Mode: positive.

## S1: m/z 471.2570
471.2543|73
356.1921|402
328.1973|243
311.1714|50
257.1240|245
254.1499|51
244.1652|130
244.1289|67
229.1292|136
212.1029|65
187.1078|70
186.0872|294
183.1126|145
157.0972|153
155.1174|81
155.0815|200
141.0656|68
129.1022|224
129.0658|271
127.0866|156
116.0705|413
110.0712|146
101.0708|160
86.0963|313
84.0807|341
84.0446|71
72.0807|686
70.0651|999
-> Ion C20H35N6O7+, likely [M+H]+ of C20H34N6O7; structure open. Estimated probability 0.89. RT 3.1 min.

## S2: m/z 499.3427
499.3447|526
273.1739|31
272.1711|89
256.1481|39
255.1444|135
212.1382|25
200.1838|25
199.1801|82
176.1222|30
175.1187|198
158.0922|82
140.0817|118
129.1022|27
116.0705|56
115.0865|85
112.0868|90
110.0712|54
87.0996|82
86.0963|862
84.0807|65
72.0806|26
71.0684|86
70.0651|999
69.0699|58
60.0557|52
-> Best ion formula, uncertain: C23H44N7O5+. What was isolated is the M+1 isotope of that ion. Estimated probability 0.72. RT 3.2 min.

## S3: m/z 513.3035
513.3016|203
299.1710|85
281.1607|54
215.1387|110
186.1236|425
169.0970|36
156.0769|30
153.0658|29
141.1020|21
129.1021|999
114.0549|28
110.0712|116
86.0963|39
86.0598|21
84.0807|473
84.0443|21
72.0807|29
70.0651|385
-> Best ion formula, uncertain: C23H41N6O7+. This ion alone may not settle the call. Estimated probability 0.66. RT 3.2 min.

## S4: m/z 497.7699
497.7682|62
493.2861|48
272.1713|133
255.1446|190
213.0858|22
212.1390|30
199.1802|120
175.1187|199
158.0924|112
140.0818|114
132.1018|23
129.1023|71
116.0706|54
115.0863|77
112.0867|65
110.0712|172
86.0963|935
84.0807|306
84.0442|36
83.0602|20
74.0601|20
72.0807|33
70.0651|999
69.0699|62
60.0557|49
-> Small ions: 140.0818 C6H10N3O+, 110.0712 C5H8N3+, 86.0963 C5H12N+, 84.0807 C5H10N+, 70.0651 C4H8N+. Commonly read as 110.0712 (histidine immonium), 86.0963 (leucine or isoleucine immonium), 84.0807 (lysine or pipecolate immonium), though other structures fit. RT 3.2 min.

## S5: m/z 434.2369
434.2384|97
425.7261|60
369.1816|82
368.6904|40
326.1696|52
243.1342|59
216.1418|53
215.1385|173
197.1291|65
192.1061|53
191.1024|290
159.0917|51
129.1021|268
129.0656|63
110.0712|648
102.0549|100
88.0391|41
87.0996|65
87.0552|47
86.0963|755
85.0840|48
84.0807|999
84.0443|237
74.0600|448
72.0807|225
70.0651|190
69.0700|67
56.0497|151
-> Small ions: 129.1021 C6H13N2O+, 110.0712 C5H8N3+, 86.0963 C5H12N+, 84.0807 C5H10N+, 74.0600 C3H8NO+. Commonly read as 110.0712 (histidine immonium), 86.0963 (leucine or isoleucine immonium), 84.0807 (lysine or pipecolate immonium), though other structures fit. RT 3.2 min.

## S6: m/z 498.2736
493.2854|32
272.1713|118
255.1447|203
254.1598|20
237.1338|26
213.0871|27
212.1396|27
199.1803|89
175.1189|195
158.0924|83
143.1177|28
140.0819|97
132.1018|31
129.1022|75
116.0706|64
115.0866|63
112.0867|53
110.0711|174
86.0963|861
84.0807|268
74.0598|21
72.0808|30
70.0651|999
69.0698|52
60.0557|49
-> Ranked ion formulas (unconfirmed): C23H40N5O5S+ 0.29. Small ions: 140.0819 C6H10N3O+, 110.0711 C5H8N3+, 86.0963 C5H12N+, 84.0807 C5H10N+, 70.0651 C4H8N+. Commonly read as 110.0711 (histidine immonium), 86.0963 (leucine or isoleucine immonium), 84.0807 (lysine or pipecolate immonium), though other structures fit. RT 3.2 min.

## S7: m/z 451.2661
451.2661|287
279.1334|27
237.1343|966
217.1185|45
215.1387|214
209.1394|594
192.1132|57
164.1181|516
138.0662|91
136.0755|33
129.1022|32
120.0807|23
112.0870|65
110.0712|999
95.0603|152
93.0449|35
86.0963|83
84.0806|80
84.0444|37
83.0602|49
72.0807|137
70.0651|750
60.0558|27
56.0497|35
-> Best ion formula, uncertain: C21H35N6O5+. Estimated probability 0.89. RT 3.2 min.

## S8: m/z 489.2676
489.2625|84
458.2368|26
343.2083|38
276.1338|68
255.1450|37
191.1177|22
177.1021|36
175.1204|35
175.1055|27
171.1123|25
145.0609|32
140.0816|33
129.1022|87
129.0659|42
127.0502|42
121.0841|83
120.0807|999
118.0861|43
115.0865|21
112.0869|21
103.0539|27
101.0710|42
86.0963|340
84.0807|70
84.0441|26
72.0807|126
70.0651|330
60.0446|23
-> Ranked ion formulas (unconfirmed): C23H38N4NaO6+ 0.24. Small ions: 129.1022 C6H13N2O+, 120.0807 C8H10N+, 86.0963 C5H12N+, 72.0807 C4H10N+, 70.0651 C4H8N+. Commonly read as 120.0807 (phenylalanine immonium), 70.0651 (proline immonium), though other structures fit. RT 3.3 min.

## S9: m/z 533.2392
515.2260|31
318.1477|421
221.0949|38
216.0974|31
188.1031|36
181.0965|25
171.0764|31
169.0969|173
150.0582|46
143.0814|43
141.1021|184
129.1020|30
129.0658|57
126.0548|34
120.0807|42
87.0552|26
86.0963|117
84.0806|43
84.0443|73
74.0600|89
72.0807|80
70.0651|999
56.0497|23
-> Ion C21H37N6O8S+, likely [M+H]+ of C21H36N6O8S; structure open. Estimated probability 0.75. RT 3.3 min.
Ranked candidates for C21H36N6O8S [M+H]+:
11% CSCCC(NC(=O)C(C)NC(=O)C1CCCN1C(=O)C(NC(=O)C(N)CC(N)=O)C(C)O)C(=O)O (in silico)
89% other

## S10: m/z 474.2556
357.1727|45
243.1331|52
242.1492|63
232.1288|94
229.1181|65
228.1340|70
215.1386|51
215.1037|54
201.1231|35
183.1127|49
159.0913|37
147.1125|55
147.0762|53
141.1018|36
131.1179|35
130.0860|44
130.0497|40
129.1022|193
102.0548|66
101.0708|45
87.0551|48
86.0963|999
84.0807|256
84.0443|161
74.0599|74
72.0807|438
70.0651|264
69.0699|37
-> Ion C20H36N5O8+, likely [M+H]+ of C20H35N5O8; structure open. Estimated probability 0.76. RT 3.3 min.

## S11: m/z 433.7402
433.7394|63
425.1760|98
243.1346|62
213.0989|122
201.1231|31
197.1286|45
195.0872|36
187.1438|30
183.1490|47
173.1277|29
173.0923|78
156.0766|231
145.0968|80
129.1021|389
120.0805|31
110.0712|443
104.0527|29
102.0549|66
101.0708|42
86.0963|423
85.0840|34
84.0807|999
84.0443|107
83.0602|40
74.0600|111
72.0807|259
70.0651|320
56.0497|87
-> Small ions: 129.1021 C6H13N2O+, 110.0712 C5H8N3+, 86.0963 C5H12N+, 84.0807 C5H10N+, 70.0651 C4H8N+. Commonly read as 110.0712 (histidine immonium), 86.0963 (leucine or isoleucine immonium), 84.0807 (lysine or pipecolate immonium), though other structures fit. RT 3.3 min.

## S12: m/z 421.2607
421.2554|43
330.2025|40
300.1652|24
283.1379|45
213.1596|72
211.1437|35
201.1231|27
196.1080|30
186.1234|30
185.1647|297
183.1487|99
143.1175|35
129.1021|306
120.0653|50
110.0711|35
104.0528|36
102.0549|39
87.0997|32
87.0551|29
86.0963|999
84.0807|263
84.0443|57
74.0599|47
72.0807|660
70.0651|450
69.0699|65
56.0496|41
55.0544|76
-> Small ions: 129.1021 C6H13N2O+, 86.0963 C5H12N+, 84.0807 C5H10N+, 72.0807 C4H10N+, 70.0651 C4H8N+. Commonly read as 86.0963 (leucine or isoleucine immonium), 84.0807 (lysine or pipecolate immonium), 70.0651 (proline immonium), though other structures fit. RT 3.4 min.

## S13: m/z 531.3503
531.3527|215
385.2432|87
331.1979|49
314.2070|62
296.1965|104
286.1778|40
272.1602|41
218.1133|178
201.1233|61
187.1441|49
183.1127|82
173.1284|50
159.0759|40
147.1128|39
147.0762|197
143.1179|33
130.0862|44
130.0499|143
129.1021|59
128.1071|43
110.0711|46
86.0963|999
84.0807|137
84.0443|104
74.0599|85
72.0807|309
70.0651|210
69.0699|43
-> Ion C24H47N6O7+, likely [M+H]+ of C24H46N6O7; structure open. Likely class: Polypeptides. A better scan would help confirm this. Estimated probability 0.90. RT 3.4 min.

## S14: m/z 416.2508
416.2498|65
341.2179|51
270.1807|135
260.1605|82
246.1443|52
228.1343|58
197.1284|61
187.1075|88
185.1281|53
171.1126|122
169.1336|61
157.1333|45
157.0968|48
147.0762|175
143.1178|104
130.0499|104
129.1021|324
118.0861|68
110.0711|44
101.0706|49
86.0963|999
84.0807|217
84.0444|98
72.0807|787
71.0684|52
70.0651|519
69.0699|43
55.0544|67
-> Ion C18H34N5O6+, likely [M+H]+ of C18H33N5O6; structure open. Estimated probability 0.90. RT 3.4 min.

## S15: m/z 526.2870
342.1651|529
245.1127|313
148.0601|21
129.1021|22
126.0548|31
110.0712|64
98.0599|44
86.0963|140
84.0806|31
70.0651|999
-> [M+H]+ of C24H39N5O8; a weak lead is CCC(C)C(N)C(=O)NC(C)C(=O)N1CCCC1C(=O)N1CCCC1C(=O)NC(CCC(=O)O)C(=O)O or something close to it. Likely class: Polypeptides. Estimated probability 0.51. RT 3.4 min.
Ranked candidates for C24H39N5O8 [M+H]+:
21% CCC(C)C(N)C(=O)NC(C)C(=O)N1CCCC1C(=O)N1CCCC1C(=O)NC(CCC(=O)O)C(=O)O
3% CC(C)CC(N)C(=O)NC(C)C(=O)N1CCCC1C(=O)N1CCCC1C(=O)NC(CCC(=O)O)C(=O)O (in silico)
76% other

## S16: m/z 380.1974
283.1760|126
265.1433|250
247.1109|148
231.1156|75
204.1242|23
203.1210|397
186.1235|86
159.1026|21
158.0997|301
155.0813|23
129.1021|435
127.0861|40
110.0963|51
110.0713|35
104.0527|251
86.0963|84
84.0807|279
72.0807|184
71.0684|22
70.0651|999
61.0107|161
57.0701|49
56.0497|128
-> Small ions: 129.1021 C6H13N2O+, 84.0807 C5H10N+, 72.0807 C4H10N+, 70.0651 C4H8N+, 56.0497 C3H6N+. Commonly read as 84.0807 (lysine or pipecolate immonium), 70.0651 (proline immonium), though other structures fit. RT 3.5 min.

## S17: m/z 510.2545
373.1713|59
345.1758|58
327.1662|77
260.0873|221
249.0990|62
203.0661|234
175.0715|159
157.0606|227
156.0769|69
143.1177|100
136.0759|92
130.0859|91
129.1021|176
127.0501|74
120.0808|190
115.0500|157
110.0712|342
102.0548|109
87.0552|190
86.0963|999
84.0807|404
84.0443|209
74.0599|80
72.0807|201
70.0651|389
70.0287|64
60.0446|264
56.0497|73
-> Small ions: 110.0712 C5H8N3+, 86.0963 C5H12N+, 84.0807 C5H10N+, 70.0651 C4H8N+, 60.0446 C2H6NO+. Commonly read as 110.0712 (histidine immonium), 86.0963 (leucine or isoleucine immonium), 84.0807 (lysine or pipecolate immonium), though other structures fit. RT 3.5 min.

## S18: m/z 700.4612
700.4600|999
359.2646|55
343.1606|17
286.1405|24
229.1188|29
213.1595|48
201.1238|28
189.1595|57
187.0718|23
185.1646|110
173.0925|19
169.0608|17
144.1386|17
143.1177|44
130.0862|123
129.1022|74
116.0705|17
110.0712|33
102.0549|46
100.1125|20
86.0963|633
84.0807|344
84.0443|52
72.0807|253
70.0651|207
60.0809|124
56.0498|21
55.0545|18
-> Small ions: 86.0963 C5H12N+, 84.0807 C5H10N+, 72.0807 C4H10N+, 70.0651 C4H8N+, 60.0809 C3H10N+. Commonly read as 86.0963 (leucine or isoleucine immonium), 84.0807 (lysine or pipecolate immonium), 70.0651 (proline immonium), though other structures fit. RT 3.5 min.

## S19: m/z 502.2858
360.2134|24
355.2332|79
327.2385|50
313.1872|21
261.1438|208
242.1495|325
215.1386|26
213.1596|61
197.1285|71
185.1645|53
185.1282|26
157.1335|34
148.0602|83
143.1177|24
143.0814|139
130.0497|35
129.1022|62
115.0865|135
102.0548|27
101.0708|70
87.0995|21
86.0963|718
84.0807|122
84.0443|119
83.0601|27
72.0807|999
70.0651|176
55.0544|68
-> Best ion formula, uncertain: C22H40N5O8+. Estimated probability 0.66. RT 3.6 min.

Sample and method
Species: Mus musculus
Mass spectrometer: Q Exactive
Preparation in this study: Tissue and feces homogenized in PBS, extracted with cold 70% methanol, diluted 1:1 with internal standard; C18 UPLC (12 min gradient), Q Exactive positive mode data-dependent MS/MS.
Sample: genotype: wild type; material: duodenum; extract: 70% methanol
Title: BAAT knockout mouse metabolome
